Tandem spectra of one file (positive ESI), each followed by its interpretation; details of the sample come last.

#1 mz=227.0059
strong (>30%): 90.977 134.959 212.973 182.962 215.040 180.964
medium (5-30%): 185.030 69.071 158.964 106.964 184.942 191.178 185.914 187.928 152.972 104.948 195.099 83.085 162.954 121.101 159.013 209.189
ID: Likely inorganic or metal-containing ion. A better scan would help confirm this. The spectrum may be mixed. Observed at 17.1 min. Energy setting: 32.

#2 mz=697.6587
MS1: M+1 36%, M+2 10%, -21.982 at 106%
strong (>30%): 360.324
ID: The ion is C44H86N2NaO2+. Another ion of the same compound would help confirm this. Observed at 17.1 min. Energy setting: 32.
Peak assignments: 360.324 C22H43NNaO+

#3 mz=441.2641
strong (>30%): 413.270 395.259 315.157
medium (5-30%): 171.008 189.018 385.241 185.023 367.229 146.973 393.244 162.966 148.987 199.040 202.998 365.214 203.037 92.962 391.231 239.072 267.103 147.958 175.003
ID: Precursor loses CO to 413.270, CH2O2 to 395.259. No formula scored well. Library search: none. The spectrum may be mixed. Observed at 17.1 min. Energy setting: 32.

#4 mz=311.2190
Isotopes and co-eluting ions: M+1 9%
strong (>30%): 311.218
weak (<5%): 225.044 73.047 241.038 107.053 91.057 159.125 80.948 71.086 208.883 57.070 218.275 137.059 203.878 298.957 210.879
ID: Probably not a sample metabolite as such: magnesium adduct ion, MgC18H32ONa+. Observed at 17.1 min. Energy setting: 32.

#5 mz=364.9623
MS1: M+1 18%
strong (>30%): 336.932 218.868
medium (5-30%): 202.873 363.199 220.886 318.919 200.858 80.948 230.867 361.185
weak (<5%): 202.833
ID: Likely inorganic or metal-containing ion. Observed at 17.1 min. Energy setting: 32.

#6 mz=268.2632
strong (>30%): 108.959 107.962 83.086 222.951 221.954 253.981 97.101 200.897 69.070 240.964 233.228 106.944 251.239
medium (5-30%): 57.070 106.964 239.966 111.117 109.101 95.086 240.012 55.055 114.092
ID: The ion is C17H34NO+. A better scan would help confirm this. The spectrum may be mixed. Observed at 17.1 min. Energy setting: 32.

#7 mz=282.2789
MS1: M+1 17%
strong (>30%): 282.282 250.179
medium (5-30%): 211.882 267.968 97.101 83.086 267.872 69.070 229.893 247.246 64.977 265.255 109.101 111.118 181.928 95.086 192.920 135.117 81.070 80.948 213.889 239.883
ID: Low-mass fragments fit 109.101 C8H13+, 97.101 C7H13+, 95.086 C7H11+, 83.086 C6H11+, 81.070 C6H9+, 69.070 C5H9+. No formula scored well. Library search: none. Observed at 17.1 min. Energy setting: 32.

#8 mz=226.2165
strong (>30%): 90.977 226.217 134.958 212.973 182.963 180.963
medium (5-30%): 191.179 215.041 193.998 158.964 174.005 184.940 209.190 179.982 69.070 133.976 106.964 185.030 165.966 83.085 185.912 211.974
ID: The ion is C14H28NO+. A better scan would help confirm this. Some main peaks are unassigned, so the spectrum may be mixed. The spectrum may be mixed. Observed at 17.1 min. Energy setting: 32.

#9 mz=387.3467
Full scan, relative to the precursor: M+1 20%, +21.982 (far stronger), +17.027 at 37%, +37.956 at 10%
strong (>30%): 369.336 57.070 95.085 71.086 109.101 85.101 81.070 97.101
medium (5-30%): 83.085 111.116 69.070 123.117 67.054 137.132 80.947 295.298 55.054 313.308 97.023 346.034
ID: A weak lead: MG 20:0, C23H46O4, [M+H]+. Observed at 17.1 min. Energy setting: 32.
Peak assignments: 369.336 C23H45O3+ (loss of H2O); 137.132 C10H17+; 123.117 C9H15+; 111.116 C8H15+; 109.101 C8H13+; 97.101 C7H13+; 95.085 C7H11+; 85.101 C6H13+; 83.085 C6H11+; 81.070 C6H9+; 71.086 C5H11+; 69.070 C5H9+; 67.054 C5H7+; 57.070 C4H9+; 55.054 C4H7+

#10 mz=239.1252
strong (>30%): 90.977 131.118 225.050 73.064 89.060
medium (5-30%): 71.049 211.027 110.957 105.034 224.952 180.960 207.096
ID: Low-mass fragments fit 131.118 C6H15N2O+, 89.060 C4H9O2+, 73.064 C4H9O+, 71.049 C4H7O+. No formula scored well. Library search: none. The spectrum may be mixed. Observed at 17.1 min. Energy setting: 32.

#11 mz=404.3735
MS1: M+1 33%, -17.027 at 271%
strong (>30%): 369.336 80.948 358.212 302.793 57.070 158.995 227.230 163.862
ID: A weak lead: MG 20:0, C23H46O4, [M+NH4]+. Some main peaks are unassigned, so the spectrum may be mixed. Observed at 17.1 min. Energy setting: 32.

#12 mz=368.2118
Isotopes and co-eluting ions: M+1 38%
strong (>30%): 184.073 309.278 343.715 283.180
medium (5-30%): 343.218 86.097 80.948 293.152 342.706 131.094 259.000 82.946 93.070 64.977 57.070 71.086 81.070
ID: Low-mass fragments fit 93.070 C7H9+, 86.097 C5H12N+, 81.070 C6H9+, 71.086 C5H11+, 57.070 C4H9+. No formula scored well. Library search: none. Observed at 17.1 min. Energy setting: 32.

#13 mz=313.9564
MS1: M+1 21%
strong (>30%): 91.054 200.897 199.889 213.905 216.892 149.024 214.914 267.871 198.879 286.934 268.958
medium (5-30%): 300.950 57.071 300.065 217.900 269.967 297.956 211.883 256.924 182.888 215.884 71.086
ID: Likely inorganic or metal-containing ion. Observed at 17.1 min. Energy setting: 32.

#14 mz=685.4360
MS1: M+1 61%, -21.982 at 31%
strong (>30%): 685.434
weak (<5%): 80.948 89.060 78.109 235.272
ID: The ion is C42H63NaO4P+. Another ion of the same compound would help confirm this. Observed at 17.1 min. Energy setting: 32.

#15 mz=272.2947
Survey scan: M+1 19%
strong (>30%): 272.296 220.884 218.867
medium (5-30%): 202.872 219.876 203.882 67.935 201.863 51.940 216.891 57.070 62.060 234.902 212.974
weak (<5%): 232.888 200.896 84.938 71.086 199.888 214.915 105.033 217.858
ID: Likely inorganic or metal-containing ion. Observed at 17.1 min. Energy setting: 32.

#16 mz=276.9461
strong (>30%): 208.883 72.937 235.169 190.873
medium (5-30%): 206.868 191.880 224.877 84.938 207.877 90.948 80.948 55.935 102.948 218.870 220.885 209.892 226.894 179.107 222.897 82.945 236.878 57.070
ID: Likely inorganic or metal-containing ion. The spectrum may be mixed. Observed at 17.1 min. Energy setting: 32.

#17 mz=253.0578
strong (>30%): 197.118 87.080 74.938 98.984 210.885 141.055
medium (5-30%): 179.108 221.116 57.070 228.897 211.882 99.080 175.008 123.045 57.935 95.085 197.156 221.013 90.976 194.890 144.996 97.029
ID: Low-mass fragments fit 141.055 C7H9O3+, 99.080 C6H11O+, 97.029 C5H5O2+, 87.080 C5H11O+, 57.070 C4H9+. No formula scored well. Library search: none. The spectrum may be mixed. Observed at 17.1 min. Energy setting: 32.

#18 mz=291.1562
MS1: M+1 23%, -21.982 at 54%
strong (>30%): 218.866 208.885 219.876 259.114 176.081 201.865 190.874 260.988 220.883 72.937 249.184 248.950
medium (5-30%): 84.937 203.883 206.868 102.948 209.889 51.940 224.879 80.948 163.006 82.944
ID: Likely inorganic or metal-containing ion. Observed at 17.1 min. Energy setting: 32.

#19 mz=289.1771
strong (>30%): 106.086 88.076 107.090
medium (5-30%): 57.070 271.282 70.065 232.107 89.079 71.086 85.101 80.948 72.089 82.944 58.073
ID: Low-mass fragments fit 106.086 C4H12NO2+, 88.076 C4H10NO+, 85.101 C6H13+, 71.086 C5H11+, 70.065 C4H8N+, 57.070 C4H9+. No formula scored well. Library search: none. The spectrum may be mixed. Observed at 17.1 min. Energy setting: 32.

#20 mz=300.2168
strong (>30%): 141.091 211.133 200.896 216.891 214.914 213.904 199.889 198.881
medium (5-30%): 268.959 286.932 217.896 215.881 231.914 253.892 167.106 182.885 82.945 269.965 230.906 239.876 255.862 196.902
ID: Low-mass fragments fit 141.091 C8H13O2+. No formula scored well. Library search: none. The spectrum may be mixed. Observed at 17.2 min. Energy setting: 32.

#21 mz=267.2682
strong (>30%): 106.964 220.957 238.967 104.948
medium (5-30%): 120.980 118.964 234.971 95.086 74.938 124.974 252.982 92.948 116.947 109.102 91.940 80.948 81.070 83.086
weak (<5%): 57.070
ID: Best ion formula, uncertain: C18H35O+. Some main peaks are unassigned, so the spectrum may be mixed. The spectrum may be mixed. Observed at 17.2 min. Energy setting: 32.

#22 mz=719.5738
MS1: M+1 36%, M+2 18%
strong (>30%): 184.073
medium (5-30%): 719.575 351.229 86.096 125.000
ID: Ion C39H80N2O7P+, likely [M+H]+ of C39H79N2O7P; structure open. Observed at 17.2 min. Energy setting: 32.
Peak assignments: 719.575 precursor; 184.073 C5H15NO4P+; 125.000 C2H6O4P+; 86.096 C5H12N+

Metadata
Organism: Homo sapiens
MS platform: Thermo Q Exactive HF-X Orbitrap
Sample metadata: birth outcome: Live birth; material: seminal plasma; clinical group: normal semen quality; chromatography: Reversed phase; Acquity UPLC HSS T3 C18 (100 x 2.1mm, 1.8um); seminal quality: NSQ
Data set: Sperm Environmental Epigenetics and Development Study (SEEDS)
